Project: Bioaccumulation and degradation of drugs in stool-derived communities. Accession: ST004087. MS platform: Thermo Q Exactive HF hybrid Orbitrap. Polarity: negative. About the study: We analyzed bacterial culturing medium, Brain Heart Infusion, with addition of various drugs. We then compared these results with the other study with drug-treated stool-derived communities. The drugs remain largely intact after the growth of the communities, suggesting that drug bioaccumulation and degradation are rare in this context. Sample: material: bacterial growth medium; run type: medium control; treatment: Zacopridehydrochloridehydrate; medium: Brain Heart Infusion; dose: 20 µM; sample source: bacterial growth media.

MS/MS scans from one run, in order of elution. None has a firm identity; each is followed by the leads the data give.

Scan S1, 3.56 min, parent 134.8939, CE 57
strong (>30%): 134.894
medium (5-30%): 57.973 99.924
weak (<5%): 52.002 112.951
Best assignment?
Reads as inorganic or metal-containing ion.

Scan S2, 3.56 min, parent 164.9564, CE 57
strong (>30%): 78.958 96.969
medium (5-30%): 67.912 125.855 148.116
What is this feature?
Reads as inorganic or metal-containing ion.

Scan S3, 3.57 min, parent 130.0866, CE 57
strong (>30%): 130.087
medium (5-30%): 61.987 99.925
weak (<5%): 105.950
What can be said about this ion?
Ion formula probably C6H12NO2-.

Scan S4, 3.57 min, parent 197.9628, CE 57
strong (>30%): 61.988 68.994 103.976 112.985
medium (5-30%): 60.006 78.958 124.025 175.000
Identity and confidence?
Likely salt cluster ion: C2NO5F3Na-.

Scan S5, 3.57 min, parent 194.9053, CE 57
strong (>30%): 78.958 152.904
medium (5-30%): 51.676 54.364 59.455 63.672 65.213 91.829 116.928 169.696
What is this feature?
Reads as inorganic or metal-containing ion. A better scan would help confirm this.

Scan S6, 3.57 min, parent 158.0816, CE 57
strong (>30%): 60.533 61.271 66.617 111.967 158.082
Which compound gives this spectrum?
Ion formula probably C7H12NO3-. A better scan would help confirm this. Some main peaks are unassigned, so the spectrum may be mixed.

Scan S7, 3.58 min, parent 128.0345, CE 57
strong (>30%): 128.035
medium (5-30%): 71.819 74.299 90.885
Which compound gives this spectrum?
The ion is C5H6NO3-. A better scan would help confirm this.

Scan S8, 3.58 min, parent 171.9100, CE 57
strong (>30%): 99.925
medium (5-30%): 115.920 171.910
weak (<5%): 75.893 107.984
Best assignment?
Reads as inorganic or metal-containing ion.

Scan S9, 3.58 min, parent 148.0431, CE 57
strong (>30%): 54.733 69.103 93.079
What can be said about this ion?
Ion formula probably C5H8NO4-. The selected precursor is its M+2 isotope peak.

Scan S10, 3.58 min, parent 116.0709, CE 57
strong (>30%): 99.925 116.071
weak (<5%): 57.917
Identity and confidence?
Ion formula probably C5H10NO2-. A better scan would help confirm this. The spectrum may be mixed.

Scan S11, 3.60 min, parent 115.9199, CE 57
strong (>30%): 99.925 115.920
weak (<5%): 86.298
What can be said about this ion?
Reads as inorganic or metal-containing ion. A better scan would help confirm this.

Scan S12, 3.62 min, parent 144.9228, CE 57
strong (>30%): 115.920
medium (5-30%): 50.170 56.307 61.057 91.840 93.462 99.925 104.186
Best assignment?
Likely iron adduct ion: FeC2HO4-. A better scan would help confirm this.

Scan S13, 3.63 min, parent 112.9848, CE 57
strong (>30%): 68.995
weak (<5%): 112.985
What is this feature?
Likely Trifluoroacetic acid, O=C(O)C(F)(F)F (C2HF3O2, [M-H]-). Class: Carboxylic acids and derivatives. A better scan would help confirm this.
Possible structures for C2HF3O2 [M-H]- (probability): Trifluoroacetic acid, O=C(O)C(F)(F)F (0.77); not listed (0.23)
Peaks: 68.995 CF3- (loss of CO2); 112.985 precursor

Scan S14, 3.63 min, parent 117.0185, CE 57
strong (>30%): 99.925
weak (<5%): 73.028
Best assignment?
The ion is C4H5O4-. The spectrum may be mixed.

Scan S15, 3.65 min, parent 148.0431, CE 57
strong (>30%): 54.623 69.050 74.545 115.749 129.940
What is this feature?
Ion formula probably C5H8NO4-. The selected precursor is its M+2 isotope peak.

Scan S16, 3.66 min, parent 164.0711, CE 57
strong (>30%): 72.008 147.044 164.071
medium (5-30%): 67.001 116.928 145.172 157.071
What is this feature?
Likely Phenylalanine, NC(Cc1ccccc1)C(=O)O (C9H11NO2, [M-H]-). Class: Carboxylic acids and derivatives.
Possible structures for C9H11NO2 [M-H]- (probability): Phenylalanine, NC(Cc1ccccc1)C(=O)O (0.75); not listed (0.25)
Peaks: 72.008 C2H2NO2- (loss of C7H8); 147.044 C9H7O2- (loss of NH3); 164.071 precursor

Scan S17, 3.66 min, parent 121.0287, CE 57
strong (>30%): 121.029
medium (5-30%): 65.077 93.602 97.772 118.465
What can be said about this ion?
Ion formula probably C7H5O2-. May be an in-source fragment.

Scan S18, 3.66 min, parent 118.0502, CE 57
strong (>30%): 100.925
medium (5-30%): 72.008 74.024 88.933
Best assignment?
The ion is C4H8NO3-.

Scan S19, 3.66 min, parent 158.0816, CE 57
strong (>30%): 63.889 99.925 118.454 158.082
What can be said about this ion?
Ion formula probably C7H12NO3-. A better scan would help confirm this. Some main peaks are unassigned, so the spectrum may be mixed.

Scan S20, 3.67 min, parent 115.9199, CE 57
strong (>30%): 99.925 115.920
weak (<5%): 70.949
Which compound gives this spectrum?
Reads as inorganic or metal-containing ion. A better scan would help confirm this.

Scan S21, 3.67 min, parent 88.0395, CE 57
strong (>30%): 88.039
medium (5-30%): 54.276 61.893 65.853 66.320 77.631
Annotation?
Ion formula probably C3H6NO2-. May be an in-source fragment. Some main peaks are unassigned, so the spectrum may be mixed.

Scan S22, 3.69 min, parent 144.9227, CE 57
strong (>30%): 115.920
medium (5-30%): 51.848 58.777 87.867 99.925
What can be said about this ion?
Likely iron adduct ion: FeC2HO4-. A better scan would help confirm this.

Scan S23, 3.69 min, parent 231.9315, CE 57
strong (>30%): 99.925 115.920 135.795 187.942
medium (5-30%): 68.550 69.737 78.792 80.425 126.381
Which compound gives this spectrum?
Reads as inorganic or metal-containing ion. A better scan would help confirm this.

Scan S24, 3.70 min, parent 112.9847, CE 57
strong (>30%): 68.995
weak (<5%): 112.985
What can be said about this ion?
Likely Trifluoroacetic acid, O=C(O)C(F)(F)F (C2HF3O2, [M-H]-). Class: Carboxylic acids and derivatives. A better scan would help confirm this.
Possible structures for C2HF3O2 [M-H]- (probability): Trifluoroacetic acid, O=C(O)C(F)(F)F (0.77); not listed (0.23)
Peaks: 68.995 CF3- (loss of CO2); 112.985 precursor

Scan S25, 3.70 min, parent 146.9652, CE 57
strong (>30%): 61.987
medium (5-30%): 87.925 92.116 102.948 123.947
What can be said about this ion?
Reads as inorganic or metal-containing ion. A better scan would help confirm this.

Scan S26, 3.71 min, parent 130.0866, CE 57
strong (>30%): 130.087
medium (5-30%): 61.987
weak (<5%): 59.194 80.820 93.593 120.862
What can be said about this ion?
Ion formula probably C6H12NO2-. A better scan would help confirm this.

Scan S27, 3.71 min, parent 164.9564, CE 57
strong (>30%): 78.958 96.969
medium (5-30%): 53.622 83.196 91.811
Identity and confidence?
Ion formula probably C2H3ClNaO5-. This ion alone may not settle the call.
Peaks: 78.958 CClO2- (loss of CH3NaO3); 96.969 CH2ClO3- (loss of CHNaO2)

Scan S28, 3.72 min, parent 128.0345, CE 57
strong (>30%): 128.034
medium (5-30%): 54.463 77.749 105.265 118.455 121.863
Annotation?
Ion formula probably C5H6NO3-. A better scan would help confirm this.

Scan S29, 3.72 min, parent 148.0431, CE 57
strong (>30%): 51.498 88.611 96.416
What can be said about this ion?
Ion formula probably C5H8NO4-. The selected precursor is its M+2 isotope peak.

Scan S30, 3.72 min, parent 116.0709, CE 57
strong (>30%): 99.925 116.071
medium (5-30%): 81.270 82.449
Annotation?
The ion is C5H10NO2-. A better scan would help confirm this. The spectrum may be mixed.

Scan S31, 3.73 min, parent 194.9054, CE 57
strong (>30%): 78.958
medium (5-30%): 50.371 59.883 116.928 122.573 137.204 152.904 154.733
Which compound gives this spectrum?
Reads as inorganic or metal-containing ion. A better scan would help confirm this.

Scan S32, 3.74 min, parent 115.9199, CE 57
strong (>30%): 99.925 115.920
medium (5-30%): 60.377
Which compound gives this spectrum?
Reads as inorganic or metal-containing ion. A better scan would help confirm this. The spectrum may be mixed.

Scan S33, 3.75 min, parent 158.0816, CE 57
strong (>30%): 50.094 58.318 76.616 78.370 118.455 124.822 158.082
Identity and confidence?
Ion formula probably C7H12NO3-. A better scan would help confirm this. Some main peaks are unassigned, so the spectrum may be mixed.

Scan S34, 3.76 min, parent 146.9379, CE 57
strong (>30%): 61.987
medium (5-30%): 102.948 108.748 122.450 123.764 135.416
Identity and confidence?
Reads as inorganic or metal-containing ion. A better scan would help confirm this. The spectrum may be mixed.
